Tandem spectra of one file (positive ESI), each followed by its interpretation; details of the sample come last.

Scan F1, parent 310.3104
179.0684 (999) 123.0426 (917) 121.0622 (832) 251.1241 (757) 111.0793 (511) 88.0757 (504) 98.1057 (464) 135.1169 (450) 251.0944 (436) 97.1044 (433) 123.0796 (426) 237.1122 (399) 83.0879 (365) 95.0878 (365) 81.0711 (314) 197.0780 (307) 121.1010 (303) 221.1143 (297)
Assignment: Best ion formula, uncertain: C20H40NO+. Possibly formed in the source. Some main peaks are unassigned, so the spectrum may be mixed. RT = 554 s

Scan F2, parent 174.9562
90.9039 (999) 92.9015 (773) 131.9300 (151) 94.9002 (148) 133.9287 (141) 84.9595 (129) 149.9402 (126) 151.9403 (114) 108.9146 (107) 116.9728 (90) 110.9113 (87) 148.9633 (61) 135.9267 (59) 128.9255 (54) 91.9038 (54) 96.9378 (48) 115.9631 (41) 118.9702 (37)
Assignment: Reads as inorganic or metal-containing ion. RT = 735 s

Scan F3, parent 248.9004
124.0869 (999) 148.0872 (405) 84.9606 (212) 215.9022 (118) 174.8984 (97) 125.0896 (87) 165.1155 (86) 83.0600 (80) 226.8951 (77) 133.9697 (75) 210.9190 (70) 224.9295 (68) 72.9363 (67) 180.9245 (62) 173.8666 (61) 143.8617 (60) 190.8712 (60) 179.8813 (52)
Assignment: Formula: undetermined. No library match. RT = 738 s

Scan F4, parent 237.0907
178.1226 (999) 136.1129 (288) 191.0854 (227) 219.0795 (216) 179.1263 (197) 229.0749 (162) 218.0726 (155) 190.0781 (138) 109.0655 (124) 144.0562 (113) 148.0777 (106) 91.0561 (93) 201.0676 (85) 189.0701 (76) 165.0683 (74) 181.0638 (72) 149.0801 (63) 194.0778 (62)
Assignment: Neutral losses: H2O to 219.0795, CH2O2 to 191.0854. Small ions: 144.0562 C8H6N3+. Formula: undetermined. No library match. RT = 299 s

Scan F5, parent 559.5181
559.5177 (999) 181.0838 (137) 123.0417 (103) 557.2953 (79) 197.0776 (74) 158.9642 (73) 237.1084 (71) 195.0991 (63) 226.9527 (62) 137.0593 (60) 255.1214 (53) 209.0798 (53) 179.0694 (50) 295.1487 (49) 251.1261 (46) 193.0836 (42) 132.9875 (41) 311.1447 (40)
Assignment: Best ion formula, uncertain: C34H68N2NaO2+. This ion alone may not settle the call. RT = 690 s

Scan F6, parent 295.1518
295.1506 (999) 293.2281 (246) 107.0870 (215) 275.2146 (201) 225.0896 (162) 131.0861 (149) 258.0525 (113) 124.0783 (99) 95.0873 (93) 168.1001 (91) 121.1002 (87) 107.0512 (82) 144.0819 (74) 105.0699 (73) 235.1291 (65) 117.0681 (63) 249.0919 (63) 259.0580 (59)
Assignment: Best ion formula, uncertain: C14H24NaO5+. The call may need more than this one scan. RT = 257 s

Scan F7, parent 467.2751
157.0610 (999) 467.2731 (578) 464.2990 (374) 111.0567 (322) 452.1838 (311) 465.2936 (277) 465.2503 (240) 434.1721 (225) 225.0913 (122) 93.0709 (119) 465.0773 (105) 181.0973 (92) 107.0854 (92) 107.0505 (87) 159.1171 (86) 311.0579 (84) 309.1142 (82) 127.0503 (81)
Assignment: Best ion formula, uncertain: C24H39N2O7+. RT = 252 s

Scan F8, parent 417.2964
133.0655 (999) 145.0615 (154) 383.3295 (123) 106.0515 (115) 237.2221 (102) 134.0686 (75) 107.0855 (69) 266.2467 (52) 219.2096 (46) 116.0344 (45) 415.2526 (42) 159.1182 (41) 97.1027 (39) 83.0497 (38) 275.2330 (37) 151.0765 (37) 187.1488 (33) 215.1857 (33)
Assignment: Small ions: 145.0615 C5H9N2O3+, 107.0855 C8H11+. Ranked ion formulas (unconfirmed): C21H41N2O6+ (score 0.32, explains 58%). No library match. RT = 376 s

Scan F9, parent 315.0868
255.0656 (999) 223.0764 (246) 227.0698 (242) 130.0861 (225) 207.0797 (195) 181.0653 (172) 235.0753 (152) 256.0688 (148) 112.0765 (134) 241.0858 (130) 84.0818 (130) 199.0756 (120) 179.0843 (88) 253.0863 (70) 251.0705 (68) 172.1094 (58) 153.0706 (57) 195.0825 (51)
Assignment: Neutral losses: C2H4O2 to 255.0656, C2H2O3 to 241.0858. Small ions: 153.0706 C12H9+, 130.0861 C6H12NO2+. Formula: undetermined. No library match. RT = 193 s

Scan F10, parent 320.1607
274.1546 (999)[C15H20N3O2+ (loss of CH2O2)] 320.1604 (157)[precursor] 275.1586 (156) 247.1438 (116)[C14H19N2O2+ (loss of C2H3NO2)] 229.1348 (35) 248.1485 (35) 220.1314 (33)
Assignment: Ion C16H22N3O4+, likely [M+H]+ of C16H21N3O4; structure open. RT = 188 s

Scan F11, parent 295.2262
137.0591 (999)[C8H9O2+] 81.0705 (151)[C6H9+] 109.0643 (113)[C7H9O+] 111.0440 (99)[C6H7O2+] 119.0855 (92)[C9H11+] 145.1021 (86)[C11H13+] 149.0967 (83)[C10H13O+] 175.1129 (83) 147.1193 (81) 105.0681 (77) 123.0813 (70)[C8H11O+] 138.0612 (69) 83.0501 (66)[C5H7O+] 135.0840 (65) 231.1780 (65) 135.1191 (62) 237.1098 (58) 179.1060 (57)[C11H15O2+]
Assignment: Best ion formula, uncertain: C18H31O3+. A better scan would help confirm this. RT = 315 s

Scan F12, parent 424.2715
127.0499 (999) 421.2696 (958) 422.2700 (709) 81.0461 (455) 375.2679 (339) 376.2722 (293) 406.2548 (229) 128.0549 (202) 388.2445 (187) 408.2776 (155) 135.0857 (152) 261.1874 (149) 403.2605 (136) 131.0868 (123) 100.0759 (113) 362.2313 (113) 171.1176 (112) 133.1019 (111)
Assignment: Small ions: 171.1176 C13H15+, 133.1019 C10H13+, 127.0499 C5H7N2O2+, 100.0759 C5H10NO+. Formula: undetermined. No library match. RT = 278 s

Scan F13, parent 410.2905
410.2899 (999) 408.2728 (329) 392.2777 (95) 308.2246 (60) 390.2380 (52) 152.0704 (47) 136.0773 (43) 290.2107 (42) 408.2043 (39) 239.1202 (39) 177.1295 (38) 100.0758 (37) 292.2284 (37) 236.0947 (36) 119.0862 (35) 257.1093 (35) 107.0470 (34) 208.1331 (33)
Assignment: Best ion formula, uncertain: C23H40NO5+. RT = 232 s

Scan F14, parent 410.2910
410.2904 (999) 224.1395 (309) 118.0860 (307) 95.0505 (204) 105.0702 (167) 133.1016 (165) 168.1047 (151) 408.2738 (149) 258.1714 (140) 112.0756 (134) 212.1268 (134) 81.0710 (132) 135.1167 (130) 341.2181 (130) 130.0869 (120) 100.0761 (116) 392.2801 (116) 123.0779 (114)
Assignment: Best ion formula, uncertain: C23H40NO5+. RT = 291 s

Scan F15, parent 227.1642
107.0861 (999)[C8H11+] 121.1014 (509)[C9H13+] 163.1477 (492)[C12H19+ (loss of CH2O2 + H2O)] 93.0699 (366)[C7H9+] 119.0854 (221)[C9H11+] 105.0697 (205)[C8H9+] 95.0864 (191)[C7H11+] 109.1026 (151) 79.0560 (131) 135.1188 (130) 91.0552 (122)[C7H7+] 161.1333 (119)[C12H17+ (loss of CH6O3)] 122.1041 (100) 173.1320 (99)[C13H17+ (loss of 3 H2O)] 111.0815 (99)[C7H11O+] 81.0704 (92)[C6H9+] 139.0753 (89)[C8H11O2+ (loss of C5H12O)] 153.0904 (80)[C9H13O2+ (loss of C4H10O)]
Assignment: Ion C13H23O3+, likely [M+H]+ of C13H22O3; structure open. RT = 199 s

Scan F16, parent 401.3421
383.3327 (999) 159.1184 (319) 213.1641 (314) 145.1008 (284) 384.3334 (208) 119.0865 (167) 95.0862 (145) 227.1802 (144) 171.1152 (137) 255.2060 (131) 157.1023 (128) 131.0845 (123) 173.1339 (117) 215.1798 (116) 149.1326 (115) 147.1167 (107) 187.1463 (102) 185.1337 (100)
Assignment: Neutral losses: H2O to 383.3327. Small ions: 149.1326 C11H17+, 147.1167 C11H15+. Formula: undetermined. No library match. RT = 374 s

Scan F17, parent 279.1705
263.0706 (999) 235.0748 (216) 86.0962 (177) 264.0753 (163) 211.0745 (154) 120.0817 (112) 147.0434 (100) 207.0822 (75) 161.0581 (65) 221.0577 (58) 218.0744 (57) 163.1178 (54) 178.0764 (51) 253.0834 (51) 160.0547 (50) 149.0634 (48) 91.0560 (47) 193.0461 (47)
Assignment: Best ion formula, uncertain: C15H23N2O3+. Some main peaks are unassigned, so the spectrum may be mixed. RT = 180 s

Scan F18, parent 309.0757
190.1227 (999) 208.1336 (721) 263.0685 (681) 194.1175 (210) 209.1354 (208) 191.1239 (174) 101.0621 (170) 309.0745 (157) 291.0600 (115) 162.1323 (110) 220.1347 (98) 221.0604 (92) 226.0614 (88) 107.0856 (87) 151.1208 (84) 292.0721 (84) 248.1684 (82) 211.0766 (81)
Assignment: Best ion formula, uncertain: C18H13O5+. This ion alone may not settle the call. RT = 181 s

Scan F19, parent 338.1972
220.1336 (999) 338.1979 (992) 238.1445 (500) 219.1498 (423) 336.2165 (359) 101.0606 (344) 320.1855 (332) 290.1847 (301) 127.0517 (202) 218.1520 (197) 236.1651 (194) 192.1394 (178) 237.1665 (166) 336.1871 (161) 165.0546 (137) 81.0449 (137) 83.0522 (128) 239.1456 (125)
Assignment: Neutral losses: C6H10O4 to 192.1394. Small ions: 81.0449 C4H5N2+. Formula: undetermined. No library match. RT = 205 s

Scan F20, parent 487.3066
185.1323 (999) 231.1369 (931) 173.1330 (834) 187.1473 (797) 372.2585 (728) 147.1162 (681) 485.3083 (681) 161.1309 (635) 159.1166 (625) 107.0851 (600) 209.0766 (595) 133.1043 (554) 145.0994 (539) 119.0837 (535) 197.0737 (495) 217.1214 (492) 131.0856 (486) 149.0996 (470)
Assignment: Best ion formula, uncertain: C29H43O6+. RT = 276 s

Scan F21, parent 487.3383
130.0505 (999)[C5H8NO3+] 205.0819 (950)[C7H13N2O5+] 142.0504 (943)[C6H8NO3+] 187.0718 (398)[C7H11N2O4+] 188.0551 (372)[C7H10NO5+] 299.2585 (281)[C18H35O3+] 485.3215 (202) 487.3373 (155)[precursor] 265.2525 (142)[C18H33O+] 114.0559 (135)[C5H8NO2+] 95.0859 (133)[C7H11+] 141.0643 (114) 159.0752 (108) 469.3295 (100) 81.0726 (97) 135.1152 (95) 149.1300 (94) 246.9806 (86)
Assignment: Ion C25H47N2O7+, likely [M+H]+ of C25H46N2O7; structure open. RT = 362 s.
Candidates for C25H46N2O7 [M+H]+, with the chance of each: CCCCCCC(O)CCCCCCCCCCC(=O)NC(CCC(=O)NCC(=O)O)C(=O)O (in silico) (0.17); other (0.83)

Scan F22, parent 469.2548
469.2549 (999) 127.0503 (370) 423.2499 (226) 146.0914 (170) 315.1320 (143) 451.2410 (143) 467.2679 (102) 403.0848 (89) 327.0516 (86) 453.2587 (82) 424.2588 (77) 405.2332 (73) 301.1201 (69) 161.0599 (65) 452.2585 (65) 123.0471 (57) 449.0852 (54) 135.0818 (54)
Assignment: Neutral losses: CH2O2 to 423.2499. Small ions: 127.0503 C5H7N2O2+. Formula: undetermined. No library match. RT = 210 s

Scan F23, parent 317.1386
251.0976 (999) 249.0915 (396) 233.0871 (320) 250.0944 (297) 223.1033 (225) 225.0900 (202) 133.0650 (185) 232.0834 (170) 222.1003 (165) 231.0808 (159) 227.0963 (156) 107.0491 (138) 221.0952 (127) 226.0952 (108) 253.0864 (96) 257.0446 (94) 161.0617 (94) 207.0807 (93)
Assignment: Ion C18H21O5+, likely [M+H]+ of C18H20O5; structure open. Some main peaks are unassigned, so the spectrum may be mixed. RT = 218 s

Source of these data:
Source: Rhinoceros unicornis
Instrument: maXis
Preparation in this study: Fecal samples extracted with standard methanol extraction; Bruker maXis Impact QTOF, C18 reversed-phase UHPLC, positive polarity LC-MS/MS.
Study design: Fecal extracts from rhinoceros were analysed by LC-MS/MS before and after fecal microbiota transplant (FMT).
This injection: material: feces; extract: methanol; method: maXis C18 UHPLC positive
Project: SD Zoo - Rhino FMT - Maxis
